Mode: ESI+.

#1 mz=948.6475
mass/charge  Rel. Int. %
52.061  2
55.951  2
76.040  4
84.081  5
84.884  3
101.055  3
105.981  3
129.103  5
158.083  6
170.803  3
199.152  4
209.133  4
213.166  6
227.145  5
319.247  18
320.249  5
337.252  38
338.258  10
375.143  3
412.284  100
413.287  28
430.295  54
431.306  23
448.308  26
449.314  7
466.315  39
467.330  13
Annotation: Likely glycocholic acid, CC(CCC(=O)NCC(=O)O)C1CCC2C3C(O)CC4CC(O)CCC4(C)C3CC(O)C12C (C26H43NO6, [2M+NH4]+). Class: Steroids and steroid derivatives. This ion alone may not settle the call. Eluted at 232 s.
Peak assignments: 84.081 = C5H10N+ | 129.103 = C6H13N2O+ | 209.133 = C16H17+ | 319.247 = C17H35O5+ | 337.252 = C24H33O+ | 338.258 = C22H32N3+ | 412.284 = C26H38NO3+ | 430.295 = C26H40NO4+ | 431.306 = C29H39N2O+

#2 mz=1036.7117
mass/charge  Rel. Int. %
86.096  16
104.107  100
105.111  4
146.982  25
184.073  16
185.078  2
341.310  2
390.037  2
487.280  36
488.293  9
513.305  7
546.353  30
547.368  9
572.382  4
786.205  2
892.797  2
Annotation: Small ions: 104.107 C5H14NO+, 86.096 C5H12N+. Commonly read as 104.107 (choline), though other structures fit. Eluted at 322 s.

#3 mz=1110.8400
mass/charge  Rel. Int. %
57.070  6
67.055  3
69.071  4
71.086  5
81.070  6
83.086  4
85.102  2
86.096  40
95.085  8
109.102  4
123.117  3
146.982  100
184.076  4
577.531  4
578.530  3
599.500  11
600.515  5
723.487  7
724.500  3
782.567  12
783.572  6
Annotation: Small ions: 95.085 C7H11+, 86.096 C5H12N+, 81.070 C6H9+, 71.086 C5H11+, 57.070 C4H9+. Eluted at 332 s.

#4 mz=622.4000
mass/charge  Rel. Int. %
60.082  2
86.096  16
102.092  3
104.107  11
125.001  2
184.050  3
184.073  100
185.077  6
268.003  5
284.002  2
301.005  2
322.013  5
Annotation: Small ions: 104.107 C5H14NO+, 86.096 C5H12N+. Eluted at 320 s.

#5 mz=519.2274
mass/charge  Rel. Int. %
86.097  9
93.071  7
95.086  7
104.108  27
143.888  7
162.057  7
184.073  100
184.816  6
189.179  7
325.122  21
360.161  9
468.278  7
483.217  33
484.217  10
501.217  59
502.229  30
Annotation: Precursor loses H2O to 501.217. Small ions: 95.086 C7H11+, 86.097 C5H12N+. Eluted at 232 s.

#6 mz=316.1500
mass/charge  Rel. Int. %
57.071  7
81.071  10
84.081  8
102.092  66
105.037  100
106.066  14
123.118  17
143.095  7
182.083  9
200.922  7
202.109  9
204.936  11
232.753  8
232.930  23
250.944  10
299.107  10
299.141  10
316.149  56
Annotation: Small ions: 106.066 C7H8N+, 102.092 C5H12NO+, 84.081 C5H10N+, 81.071 C6H9+, 57.071 C4H9+. Eluted at 155 s.

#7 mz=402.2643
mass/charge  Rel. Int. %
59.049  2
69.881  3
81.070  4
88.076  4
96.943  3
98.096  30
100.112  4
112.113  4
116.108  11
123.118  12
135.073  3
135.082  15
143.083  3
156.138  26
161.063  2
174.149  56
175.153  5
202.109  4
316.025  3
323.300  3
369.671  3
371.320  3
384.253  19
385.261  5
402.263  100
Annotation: Precursor loses H2O to 384.253. Small ions: 116.108 C6H14NO+, 112.113 C7H14N+, 100.112 C6H14N+, 98.096 C6H12N+, 88.076 C4H10NO+, 81.070 C6H9+. Eluted at 198 s.

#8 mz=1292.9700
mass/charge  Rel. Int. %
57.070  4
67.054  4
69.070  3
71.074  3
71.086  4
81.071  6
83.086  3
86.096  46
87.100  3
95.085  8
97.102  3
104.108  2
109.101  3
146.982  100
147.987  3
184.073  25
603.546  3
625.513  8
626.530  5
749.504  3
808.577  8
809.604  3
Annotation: Small ions: 95.085 C7H11+, 86.096 C5H12N+, 81.071 C6H9+. Eluted at 327 s.

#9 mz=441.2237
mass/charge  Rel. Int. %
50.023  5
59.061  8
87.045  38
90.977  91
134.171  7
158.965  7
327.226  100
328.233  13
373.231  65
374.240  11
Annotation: Small ions: 87.045 C4H7O2+, 59.061 C2H7N2+. Eluted at 392 s.

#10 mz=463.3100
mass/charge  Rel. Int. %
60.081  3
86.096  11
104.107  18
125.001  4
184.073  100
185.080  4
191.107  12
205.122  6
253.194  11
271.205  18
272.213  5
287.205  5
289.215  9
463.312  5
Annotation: Small ions: 104.107 C5H14NO+, 86.096 C5H12N+. Commonly read as 104.107 (choline), though other structures fit. Eluted at 295 s.

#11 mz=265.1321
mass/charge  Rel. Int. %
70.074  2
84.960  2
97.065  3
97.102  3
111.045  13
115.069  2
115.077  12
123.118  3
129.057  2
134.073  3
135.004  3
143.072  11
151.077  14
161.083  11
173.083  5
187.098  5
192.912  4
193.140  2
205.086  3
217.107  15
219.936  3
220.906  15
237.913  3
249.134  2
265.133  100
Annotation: Small ions: 97.102 C7H13+, 97.065 C6H9O+. Eluted at 147 s.

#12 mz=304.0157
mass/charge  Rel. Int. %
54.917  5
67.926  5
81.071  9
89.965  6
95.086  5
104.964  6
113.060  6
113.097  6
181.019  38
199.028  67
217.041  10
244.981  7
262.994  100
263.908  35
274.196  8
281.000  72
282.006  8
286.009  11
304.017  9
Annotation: Small ions: 95.086 C7H11+, 81.071 C6H9+. Eluted at 115 s.

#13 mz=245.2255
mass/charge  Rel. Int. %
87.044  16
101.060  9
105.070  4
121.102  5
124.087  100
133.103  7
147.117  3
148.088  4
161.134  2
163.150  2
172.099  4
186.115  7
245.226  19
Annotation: Best ion formula, uncertain: C18H29+. This spectrum alone may not be enough to confirm it. Much of the strong signal is not assigned to this ion. Eluted at 358 s.

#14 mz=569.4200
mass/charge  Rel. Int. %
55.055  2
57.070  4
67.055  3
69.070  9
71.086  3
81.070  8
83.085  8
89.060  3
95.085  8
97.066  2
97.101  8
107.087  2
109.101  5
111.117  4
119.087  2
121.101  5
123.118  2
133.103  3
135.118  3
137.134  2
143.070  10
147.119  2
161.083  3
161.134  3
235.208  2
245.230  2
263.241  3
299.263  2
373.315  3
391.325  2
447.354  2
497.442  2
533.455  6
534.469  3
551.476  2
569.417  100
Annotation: Best ion formula, uncertain: C36H57O5+. A better scan would help confirm this. Eluted at 348 s.
Peak assignments: 55.055 = C4H7+ | 57.070 = C4H9+ | 67.055 = C5H7+ | 69.070 = C5H9+ | 71.086 = C5H11+ | 81.070 = C6H9+ | 83.085 = C6H11+ | 95.085 = C7H11+ | 97.066 = C6H9O+ | 97.101 = C7H13+ | 109.101 = C8H13+ | 111.117 = C8H15+ | 121.101 = C9H13+ | 143.070 = C7H11O3+ | 569.417 = C36H57O5+ (precursor)

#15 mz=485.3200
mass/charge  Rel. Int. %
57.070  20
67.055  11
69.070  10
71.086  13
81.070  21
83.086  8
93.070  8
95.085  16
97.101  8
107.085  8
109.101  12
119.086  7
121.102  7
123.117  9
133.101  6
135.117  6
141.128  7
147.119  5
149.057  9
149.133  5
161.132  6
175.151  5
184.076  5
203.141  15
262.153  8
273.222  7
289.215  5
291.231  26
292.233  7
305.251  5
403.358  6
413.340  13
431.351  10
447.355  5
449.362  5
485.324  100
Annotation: Small ions: 161.132 C12H17+, 149.133 C11H17+, 141.128 C9H17O+, 135.117 C10H15+, 133.101 C10H13+, 123.117 C9H15+, 121.102 C9H13+, 119.086 C9H11+, 109.101 C8H13+, 107.085 C8H11+, 97.101 C7H13+, 95.085 C7H11+, 93.070 C7H9+, 83.086 C6H11+, 81.070 C6H9+, 71.086 C5H11+, 69.070 C5H9+, 67.055 C5H7+, 57.070 C4H9+. Eluted at 324 s.

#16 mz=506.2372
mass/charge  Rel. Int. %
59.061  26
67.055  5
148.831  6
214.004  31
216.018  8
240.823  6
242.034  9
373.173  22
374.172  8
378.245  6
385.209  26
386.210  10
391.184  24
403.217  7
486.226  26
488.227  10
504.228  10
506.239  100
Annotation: Precursor loses H2O to 488.227. Small ions: 67.055 C5H7+, 59.061 C2H7N2+. Eluted at 267 s.

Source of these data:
Organism or sample type: Homo sapiens
Instrument: Q Exactive
Preparation in this study: C18 reversed-phase UHPLC on a Thermo Q Exactive, positive polarity LC-MS/MS acquisition.
Study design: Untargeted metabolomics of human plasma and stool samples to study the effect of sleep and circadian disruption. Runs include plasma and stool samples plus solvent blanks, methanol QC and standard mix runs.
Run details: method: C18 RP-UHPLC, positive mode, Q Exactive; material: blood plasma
Dataset: ONR HumanStudy
Repository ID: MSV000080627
